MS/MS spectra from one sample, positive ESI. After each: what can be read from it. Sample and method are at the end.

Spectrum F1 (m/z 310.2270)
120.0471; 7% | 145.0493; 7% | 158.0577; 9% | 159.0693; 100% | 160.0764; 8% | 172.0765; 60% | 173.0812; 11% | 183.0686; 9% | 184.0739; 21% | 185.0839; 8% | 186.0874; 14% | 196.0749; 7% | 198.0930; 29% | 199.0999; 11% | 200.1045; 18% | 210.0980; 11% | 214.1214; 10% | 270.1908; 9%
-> Likely calcium adduct ion: CaC16H34N2O+. Observed at 302 s.

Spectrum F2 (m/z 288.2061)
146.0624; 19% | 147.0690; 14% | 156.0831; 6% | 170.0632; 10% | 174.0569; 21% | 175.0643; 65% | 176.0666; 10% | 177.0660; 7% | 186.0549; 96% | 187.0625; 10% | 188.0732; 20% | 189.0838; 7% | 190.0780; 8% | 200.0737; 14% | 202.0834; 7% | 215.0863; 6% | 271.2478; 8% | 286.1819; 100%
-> Likely calcium adduct ion: CaC17H30N+. Observed at 316 s.

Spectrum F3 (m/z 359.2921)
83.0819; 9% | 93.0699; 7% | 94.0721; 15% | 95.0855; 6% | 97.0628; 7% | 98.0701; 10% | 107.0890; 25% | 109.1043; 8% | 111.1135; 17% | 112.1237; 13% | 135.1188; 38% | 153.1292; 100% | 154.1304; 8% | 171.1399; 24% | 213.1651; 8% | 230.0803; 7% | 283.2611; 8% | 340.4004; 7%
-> Tentative composition C24H39O2+. Observed at 318 s.
Annotated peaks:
93.0699 C7H9+
95.0855 C7H11+
153.1292 C10H17O+
171.1399 C10H19O2+
213.1651 C16H21+
283.2611 C18H35O2+ (loss of C6H4)

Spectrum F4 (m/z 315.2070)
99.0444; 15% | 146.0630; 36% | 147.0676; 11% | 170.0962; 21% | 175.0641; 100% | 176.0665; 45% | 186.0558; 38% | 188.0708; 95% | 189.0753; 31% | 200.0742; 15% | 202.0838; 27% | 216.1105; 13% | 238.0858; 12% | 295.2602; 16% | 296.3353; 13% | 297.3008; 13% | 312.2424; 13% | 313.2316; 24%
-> Tentative composition C19H27N2O2+. Observed at 323 s.
Annotated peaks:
99.0444 C5H7O2+
170.0962 C12H12N+
186.0558 C11H8NO2+
188.0708 C11H10NO2+
202.0838 C12H12NO2+

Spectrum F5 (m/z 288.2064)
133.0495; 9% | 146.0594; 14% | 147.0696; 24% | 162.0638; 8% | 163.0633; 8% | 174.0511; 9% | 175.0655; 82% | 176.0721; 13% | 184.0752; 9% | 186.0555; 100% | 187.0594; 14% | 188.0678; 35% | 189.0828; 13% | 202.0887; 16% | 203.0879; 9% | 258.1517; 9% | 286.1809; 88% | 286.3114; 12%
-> Likely calcium adduct ion: CaC17H30N+. Observed at 345 s.

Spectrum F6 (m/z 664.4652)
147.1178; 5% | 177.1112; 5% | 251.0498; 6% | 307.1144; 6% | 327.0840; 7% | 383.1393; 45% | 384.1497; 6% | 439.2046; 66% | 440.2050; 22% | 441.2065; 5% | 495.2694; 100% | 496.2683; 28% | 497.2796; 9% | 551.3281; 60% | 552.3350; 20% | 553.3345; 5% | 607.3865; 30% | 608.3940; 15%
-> Tentative composition C42H64O4P+. What was isolated is the M+1 isotope of that ion. Observed at 407 s.

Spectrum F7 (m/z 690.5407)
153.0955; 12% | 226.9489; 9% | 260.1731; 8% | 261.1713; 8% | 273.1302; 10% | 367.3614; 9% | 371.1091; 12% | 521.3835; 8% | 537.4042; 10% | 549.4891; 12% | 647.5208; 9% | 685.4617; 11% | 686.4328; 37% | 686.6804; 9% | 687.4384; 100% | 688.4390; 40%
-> Tentative composition C38H77NO7P+. Observed at 429 s.

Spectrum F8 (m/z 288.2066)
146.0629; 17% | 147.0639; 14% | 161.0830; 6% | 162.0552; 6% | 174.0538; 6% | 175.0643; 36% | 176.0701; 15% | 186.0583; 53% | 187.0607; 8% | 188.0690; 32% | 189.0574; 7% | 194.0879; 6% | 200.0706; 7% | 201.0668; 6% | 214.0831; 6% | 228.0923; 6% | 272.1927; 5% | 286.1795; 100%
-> Likely calcium adduct ion: CaC17H30N+. Observed at 435 s.

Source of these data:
Species: Pseudomonas aeruginosa
MS platform: microTOF LC
Run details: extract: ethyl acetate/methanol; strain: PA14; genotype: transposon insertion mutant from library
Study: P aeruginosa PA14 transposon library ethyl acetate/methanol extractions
Keywords: proteomics
Repository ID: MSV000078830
